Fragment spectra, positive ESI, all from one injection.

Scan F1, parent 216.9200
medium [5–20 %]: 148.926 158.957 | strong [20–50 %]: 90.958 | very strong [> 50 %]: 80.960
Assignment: Likely inorganic or metal-containing ion. This scan alone may not settle the call. Estimated probability 0.78. Observed at 1.8 min.

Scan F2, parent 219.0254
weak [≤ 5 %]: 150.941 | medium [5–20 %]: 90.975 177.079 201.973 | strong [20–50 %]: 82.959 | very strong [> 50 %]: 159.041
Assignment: Likely inorganic or metal-containing ion. This scan alone may not settle the call. Estimated probability 0.77. Observed at 1.8 min.

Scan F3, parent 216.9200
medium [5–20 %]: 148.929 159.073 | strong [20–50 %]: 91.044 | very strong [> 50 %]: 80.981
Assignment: Likely inorganic or metal-containing ion. Estimated probability 0.65. Observed at 1.8 min.

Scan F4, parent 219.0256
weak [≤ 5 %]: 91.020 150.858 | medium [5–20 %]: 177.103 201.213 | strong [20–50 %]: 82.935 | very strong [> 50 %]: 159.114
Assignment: Likely inorganic or metal-containing ion. This scan alone may not settle the call. Estimated probability 0.78. Observed at 1.8 min.

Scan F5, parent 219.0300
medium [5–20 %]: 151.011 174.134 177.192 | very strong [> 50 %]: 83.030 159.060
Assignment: Likely inorganic or metal-containing ion. This scan alone may not settle the call. Estimated probability 0.78. Observed at 1.9 min.

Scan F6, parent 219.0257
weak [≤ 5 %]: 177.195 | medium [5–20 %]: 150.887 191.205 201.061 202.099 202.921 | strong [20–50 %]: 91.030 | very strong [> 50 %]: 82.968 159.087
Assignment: Likely inorganic or metal-containing ion. This scan alone may not settle the call. Estimated probability 0.78. Observed at 1.9 min.

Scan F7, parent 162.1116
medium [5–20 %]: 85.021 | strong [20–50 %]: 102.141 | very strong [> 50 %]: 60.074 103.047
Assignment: Tentative composition C7H16NO3+. This scan alone may not settle the call. Some main peaks are unassigned, so the spectrum may be mixed. Observed at 1.9 min.

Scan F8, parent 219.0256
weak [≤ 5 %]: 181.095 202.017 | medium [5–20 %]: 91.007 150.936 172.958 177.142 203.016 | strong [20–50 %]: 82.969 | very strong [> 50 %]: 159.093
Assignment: Likely inorganic or metal-containing ion. This scan alone may not settle the call. Estimated probability 0.77. Observed at 1.9 min.

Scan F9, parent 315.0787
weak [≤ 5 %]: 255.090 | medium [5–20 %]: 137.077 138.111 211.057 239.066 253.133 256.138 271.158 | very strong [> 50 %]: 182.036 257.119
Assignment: Tentative composition C10H16N2NaO8+. This scan alone may not settle the call. Some main peaks are unassigned, so the spectrum may be mixed. Observed at 1.9 min.

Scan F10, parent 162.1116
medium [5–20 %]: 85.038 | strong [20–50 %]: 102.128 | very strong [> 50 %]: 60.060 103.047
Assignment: Tentative composition C7H16NO3+. This scan alone may not settle the call. Some main peaks are unassigned, so the spectrum may be mixed. Observed at 1.9 min.

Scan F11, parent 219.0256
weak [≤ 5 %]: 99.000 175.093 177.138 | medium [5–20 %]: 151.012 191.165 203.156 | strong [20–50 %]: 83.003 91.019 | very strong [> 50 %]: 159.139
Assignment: Likely inorganic or metal-containing ion. This scan alone may not settle the call. Estimated probability 0.77. Observed at 1.9 min.

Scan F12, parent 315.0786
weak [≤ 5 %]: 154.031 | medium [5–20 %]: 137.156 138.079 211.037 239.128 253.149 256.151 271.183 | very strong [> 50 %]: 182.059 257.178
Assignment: Tentative composition C10H16N2NaO8+. This scan alone may not settle the call. Some main peaks are unassigned, so the spectrum may be mixed. Observed at 1.9 min.

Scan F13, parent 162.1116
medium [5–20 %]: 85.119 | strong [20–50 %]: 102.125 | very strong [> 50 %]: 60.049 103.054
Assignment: Tentative composition C7H16NO3+. This scan alone may not settle the call. Some main peaks are unassigned, so the spectrum may be mixed. Observed at 1.9 min.

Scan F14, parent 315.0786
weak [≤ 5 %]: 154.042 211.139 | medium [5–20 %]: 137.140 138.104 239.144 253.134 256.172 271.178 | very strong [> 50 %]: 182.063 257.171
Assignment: Tentative composition C10H16N2NaO8+. This scan alone may not settle the call. Some main peaks are unassigned, so the spectrum may be mixed. Observed at 1.9 min.

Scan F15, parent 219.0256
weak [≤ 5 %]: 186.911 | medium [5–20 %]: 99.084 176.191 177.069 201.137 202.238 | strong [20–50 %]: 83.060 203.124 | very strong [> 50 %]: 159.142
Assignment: Likely inorganic or metal-containing ion. This scan alone may not settle the call. Estimated probability 0.78. Observed at 1.9 min.

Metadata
Organism or sample type: Homo sapiens
Mass spectrometer: LTQ Orbitrap Velos (Thermo Scientific)
This injection: material: maternal plasma
Title: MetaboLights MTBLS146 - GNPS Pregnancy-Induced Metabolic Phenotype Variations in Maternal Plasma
